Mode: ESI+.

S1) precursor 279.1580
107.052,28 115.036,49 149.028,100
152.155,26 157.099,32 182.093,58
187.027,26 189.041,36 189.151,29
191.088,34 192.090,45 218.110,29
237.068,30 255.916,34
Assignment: Composition C16H23O4+; not identified further. This scan alone may not settle the call. Much of the strong signal is not assigned to this ion. It comes off at 72 s.

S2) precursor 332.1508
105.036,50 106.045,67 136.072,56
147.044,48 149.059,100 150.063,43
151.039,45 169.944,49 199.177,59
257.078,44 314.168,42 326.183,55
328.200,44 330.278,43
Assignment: Ion formula probably C18H22NO5+. This scan alone may not settle the call. Much of the strong signal is not assigned to this ion. It comes off at 95 s.

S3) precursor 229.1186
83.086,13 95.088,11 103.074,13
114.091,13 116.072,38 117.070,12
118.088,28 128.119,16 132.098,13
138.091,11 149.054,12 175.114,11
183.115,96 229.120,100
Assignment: Ion C10H17N2O4+, likely [M+H]+ of C10H16N2O4; structure open. It comes off at 105 s.

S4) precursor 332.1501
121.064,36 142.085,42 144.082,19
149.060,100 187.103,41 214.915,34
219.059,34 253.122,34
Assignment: Ion formula probably C18H22NO5+. It comes off at 100 s.
Assigned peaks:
- 253.122 C17H17O2+ loss of CH5NO3
- 149.060 C9H9O2+
- 142.085 C7H12NO2+
- 121.064 C8H9O+

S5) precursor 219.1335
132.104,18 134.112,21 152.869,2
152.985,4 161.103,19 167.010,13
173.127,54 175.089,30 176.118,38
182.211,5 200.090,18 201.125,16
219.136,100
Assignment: Ion C9H19N2O4+, likely [M+H]+ of C9H18N2O4; structure open. It comes off at 47 s.

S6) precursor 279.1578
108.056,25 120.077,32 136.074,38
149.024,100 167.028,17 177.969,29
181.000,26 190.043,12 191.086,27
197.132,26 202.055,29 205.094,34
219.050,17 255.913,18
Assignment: Ion C16H23O4+, likely [M+H]+ of C16H22O4; structure open. Class: Benzene and substituted derivatives. This scan alone may not settle the call. It comes off at 79 s.
Assigned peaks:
- 197.132 C15H17+ loss of CH6O4
- 191.086 C15H11+ loss of CH12O4
- 149.024 C8H5O3+
Structure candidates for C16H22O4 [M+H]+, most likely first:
- Dibutyl phthalate, CCCCOC(=O)c1ccccc1C(=O)OCCCC, p=14%
- Dibutyl terephthalate, CCCCOC(=O)c1ccc(C(=O)OCCCC)cc1, p=4%
- none of these, p=82%

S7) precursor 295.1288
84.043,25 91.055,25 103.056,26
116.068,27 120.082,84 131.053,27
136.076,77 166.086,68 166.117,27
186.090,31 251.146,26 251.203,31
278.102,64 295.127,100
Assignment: Tentatively Glutamylphenylalanine, NC(CCC(=O)NC(Cc1ccccc1)C(=O)O)C(=O)O (C14H18N2O5, [M+H]+). Class: Carboxylic acids and derivatives. It comes off at 123 s.
Assigned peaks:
- 295.127 precursor
- 278.102 C14H16NO5+ loss of NH3
- 186.090 C12H12NO+
- 166.086 C9H12NO2+
- 136.076 C8H10NO+
- 120.082 C8H10N+
- 91.055 C7H7+
- 84.043 C4H6NO+
Structure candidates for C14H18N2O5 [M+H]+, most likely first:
- Glutamylphenylalanine, NC(CCC(=O)NC(Cc1ccccc1)C(=O)O)C(=O)O, p=62%
- none of these, p=38%

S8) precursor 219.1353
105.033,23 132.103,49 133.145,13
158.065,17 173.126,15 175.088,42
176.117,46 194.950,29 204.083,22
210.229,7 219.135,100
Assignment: Ion formula probably C9H19N2O4+. This scan alone may not settle the call. It comes off at 51 s.

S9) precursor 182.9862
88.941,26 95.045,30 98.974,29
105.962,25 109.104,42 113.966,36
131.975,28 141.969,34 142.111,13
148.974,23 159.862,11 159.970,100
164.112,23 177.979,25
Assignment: Likely inorganic or metal-containing ion. This scan alone may not settle the call. It comes off at 77 s.

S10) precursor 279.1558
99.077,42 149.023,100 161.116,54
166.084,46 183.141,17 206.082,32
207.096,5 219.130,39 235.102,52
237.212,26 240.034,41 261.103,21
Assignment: Ion formula probably C11H23N2O6+. Another ion of the same compound would help confirm this. It comes off at 88 s.

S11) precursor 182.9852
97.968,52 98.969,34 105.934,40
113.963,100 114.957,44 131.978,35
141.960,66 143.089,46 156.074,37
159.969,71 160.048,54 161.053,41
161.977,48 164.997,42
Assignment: Likely inorganic or metal-containing ion. This scan alone may not settle the call. It comes off at 71 s.

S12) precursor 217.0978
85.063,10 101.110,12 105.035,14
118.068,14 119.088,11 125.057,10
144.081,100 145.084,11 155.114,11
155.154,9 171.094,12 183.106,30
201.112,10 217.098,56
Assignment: Ion formula probably C12H13N2O2+. It comes off at 122 s.

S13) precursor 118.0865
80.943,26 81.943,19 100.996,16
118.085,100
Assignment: Ion formula probably C5H12NO2+. It comes off at 69 s.

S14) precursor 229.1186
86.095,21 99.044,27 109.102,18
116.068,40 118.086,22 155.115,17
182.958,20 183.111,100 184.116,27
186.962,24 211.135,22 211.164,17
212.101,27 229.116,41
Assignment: Ion formula probably C10H17N2O4+. It comes off at 68 s.

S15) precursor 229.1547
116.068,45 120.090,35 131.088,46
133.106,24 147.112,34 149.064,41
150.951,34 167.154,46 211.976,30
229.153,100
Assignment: Ion formula probably C11H21N2O3+. Another ion of the same compound would help confirm this. It comes off at 59 s.

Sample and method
Organism: Homo sapiens
Instrument: maXis
Material: skin swab, Foot
Time: week 9
Treatment: personal products resumed
Method: C18 positive ESI, maXis Q-TOF
Clinical group: healthy
Study: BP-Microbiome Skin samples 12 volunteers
